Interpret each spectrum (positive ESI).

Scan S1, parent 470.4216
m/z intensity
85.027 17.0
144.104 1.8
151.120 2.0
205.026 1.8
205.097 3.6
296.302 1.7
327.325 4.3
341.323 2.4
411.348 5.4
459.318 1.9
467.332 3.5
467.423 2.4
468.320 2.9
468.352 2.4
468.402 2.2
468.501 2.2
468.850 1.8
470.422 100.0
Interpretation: Ion formula probably C28H56NO4+. RT = 10.1 min

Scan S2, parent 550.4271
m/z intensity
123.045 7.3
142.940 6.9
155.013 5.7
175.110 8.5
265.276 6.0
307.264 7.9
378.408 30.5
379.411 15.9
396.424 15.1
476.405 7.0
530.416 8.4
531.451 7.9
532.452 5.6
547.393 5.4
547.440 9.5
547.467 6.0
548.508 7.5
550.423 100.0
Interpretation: Ion formula probably C31H61KNO4+. Another ion of the same compound would help confirm this. RT = 11.6 min

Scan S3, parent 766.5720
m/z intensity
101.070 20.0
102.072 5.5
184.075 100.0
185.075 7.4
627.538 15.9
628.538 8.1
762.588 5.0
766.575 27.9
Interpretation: Low-mass fragments fit 101.070 C4H9N2O+. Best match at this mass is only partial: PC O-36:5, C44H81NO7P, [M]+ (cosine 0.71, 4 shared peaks). RT = 11.7 min

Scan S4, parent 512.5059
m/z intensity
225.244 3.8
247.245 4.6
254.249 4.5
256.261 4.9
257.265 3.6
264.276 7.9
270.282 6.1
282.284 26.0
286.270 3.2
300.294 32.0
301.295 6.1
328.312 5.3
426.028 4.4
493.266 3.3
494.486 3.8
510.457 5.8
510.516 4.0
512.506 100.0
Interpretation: Ion formula probably C32H66NO3+. RT = 12.9 min

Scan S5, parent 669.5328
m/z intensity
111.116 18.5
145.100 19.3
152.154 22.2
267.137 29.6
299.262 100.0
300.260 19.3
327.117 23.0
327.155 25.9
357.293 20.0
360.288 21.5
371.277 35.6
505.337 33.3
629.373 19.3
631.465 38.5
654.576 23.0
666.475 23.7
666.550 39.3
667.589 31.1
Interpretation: Low-mass fragments fit 111.116 C8H15+. RT = 13.6 min

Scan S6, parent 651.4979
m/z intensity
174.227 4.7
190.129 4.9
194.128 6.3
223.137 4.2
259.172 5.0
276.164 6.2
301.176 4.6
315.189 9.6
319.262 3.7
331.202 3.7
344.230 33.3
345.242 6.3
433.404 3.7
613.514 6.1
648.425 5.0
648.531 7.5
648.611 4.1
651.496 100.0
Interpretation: Unassigned. RT = 13.6 min

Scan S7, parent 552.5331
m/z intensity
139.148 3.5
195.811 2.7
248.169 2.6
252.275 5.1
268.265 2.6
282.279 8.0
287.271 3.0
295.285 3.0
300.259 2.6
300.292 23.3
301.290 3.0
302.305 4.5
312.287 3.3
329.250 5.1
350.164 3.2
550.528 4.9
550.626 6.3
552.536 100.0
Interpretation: Tentatively the lipid Cer 35:1;O2 (C35H69NO3, [M+H]+). This scan alone may not settle the call. RT = 14.0 min.
Peaks: m/z 139.148 C10H19+ | m/z 268.265 C17H34NO+ | m/z 282.279 C18H36NO+ | m/z 287.271 C21H35+ | m/z 300.292 C18H38NO2+ | m/z 301.290 C22H37+ | m/z 302.305 C18H40NO2+ | m/z 312.287 C19H38NO2+ | m/z 552.536 C35H70NO3+ precursor

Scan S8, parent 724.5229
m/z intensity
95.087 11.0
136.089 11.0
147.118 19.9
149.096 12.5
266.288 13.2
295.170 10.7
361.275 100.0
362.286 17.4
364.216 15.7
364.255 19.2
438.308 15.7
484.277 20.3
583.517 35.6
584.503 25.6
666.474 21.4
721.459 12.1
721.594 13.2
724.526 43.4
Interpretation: Ion formula probably C41H75NO7P+. This scan alone may not settle the call. RT = 14.3 min.
Peaks: m/z 95.087 C7H11+ | m/z 147.118 C11H15+ | m/z 149.096 C10H13O+ | m/z 295.170 C20H23O2+ | m/z 361.275 C23H37O3+ | m/z 584.503 C38H66NO3+ | m/z 724.526 C41H75NO7P+ precursor

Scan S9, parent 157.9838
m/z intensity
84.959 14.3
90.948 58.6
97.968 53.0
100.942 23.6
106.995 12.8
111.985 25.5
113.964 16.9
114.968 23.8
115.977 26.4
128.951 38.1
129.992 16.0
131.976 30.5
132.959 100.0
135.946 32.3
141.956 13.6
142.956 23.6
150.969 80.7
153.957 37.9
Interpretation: Reads as inorganic or metal-containing ion. RT = 15.0 min

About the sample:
Organism: Mus musculus
Mass spectrometer: maXis
Extract: ethanol-water (9:1)
Method: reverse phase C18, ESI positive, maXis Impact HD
Material: feces
Time: 11 months
Treatment: high-fat diet
Health: obese no IgA
Strain: C57Bl/6
Antibiotics: none
Genotype: Iga knockout
Data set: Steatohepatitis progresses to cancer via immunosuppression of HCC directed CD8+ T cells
